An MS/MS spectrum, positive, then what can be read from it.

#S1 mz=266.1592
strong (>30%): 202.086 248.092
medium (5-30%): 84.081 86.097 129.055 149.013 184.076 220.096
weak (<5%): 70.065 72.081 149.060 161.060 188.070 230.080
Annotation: Ion formula probably C11H24NO6+. This ion alone may not settle the call. Some main peaks are unassigned, so the spectrum may be mixed. It comes off at 2.5 min.

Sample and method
Source: Gorilla gorilla
Mass spectrometer: Q Exactive
Method: LC-MS/MS, Q Exactive, DDA
Material: feces
Extract: 50% methanol
Title: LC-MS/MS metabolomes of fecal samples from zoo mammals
